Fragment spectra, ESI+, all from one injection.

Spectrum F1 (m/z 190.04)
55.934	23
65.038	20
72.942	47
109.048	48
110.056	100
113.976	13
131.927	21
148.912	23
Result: Reads as inorganic or metal-containing ion. This scan alone may not settle the call. Estimated probability 0.78. Eluted at 135 s.

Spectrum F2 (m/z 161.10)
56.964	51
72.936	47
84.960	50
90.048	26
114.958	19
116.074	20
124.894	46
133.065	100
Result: Reads as inorganic or metal-containing ion. This scan alone may not settle the call. Estimated probability 0.78. Eluted at 136 s.

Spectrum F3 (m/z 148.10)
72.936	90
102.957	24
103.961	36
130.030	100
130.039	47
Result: Reads as inorganic or metal-containing ion. This scan alone may not settle the call. Estimated probability 0.78. The spectrum may be mixed. Eluted at 136 s.

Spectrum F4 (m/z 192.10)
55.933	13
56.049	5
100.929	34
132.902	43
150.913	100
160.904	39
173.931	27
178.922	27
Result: Reads as inorganic or metal-containing ion. This scan alone may not settle the call. Estimated probability 0.78. Eluted at 136 s.

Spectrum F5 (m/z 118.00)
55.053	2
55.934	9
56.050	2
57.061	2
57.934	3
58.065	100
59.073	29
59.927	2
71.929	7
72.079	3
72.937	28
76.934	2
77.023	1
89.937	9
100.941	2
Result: Reads as inorganic or metal-containing ion. This scan alone may not settle the call. Estimated probability 0.78. Eluted at 136 s.

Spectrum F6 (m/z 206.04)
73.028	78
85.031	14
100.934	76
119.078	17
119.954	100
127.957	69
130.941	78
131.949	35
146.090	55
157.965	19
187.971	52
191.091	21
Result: Reads as inorganic or metal-containing ion. This scan alone may not settle the call. Estimated probability 0.78. Eluted at 135 s.

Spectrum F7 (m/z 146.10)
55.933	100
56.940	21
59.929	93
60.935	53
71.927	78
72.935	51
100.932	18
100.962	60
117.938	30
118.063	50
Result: Reads as inorganic or metal-containing ion. Estimated probability 0.80. Eluted at 136 s.

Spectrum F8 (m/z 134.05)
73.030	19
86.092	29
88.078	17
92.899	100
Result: Reads as inorganic or metal-containing ion. This scan alone may not settle the call. Estimated probability 0.78. Eluted at 135 s.

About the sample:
Source: Mus musculus
Instrument: ABI Sciex 5600 TripleTOF
Material: serum
Genotype: Ahr heterozygous (Ahr+/-)
Treatment: none (chow diet)
This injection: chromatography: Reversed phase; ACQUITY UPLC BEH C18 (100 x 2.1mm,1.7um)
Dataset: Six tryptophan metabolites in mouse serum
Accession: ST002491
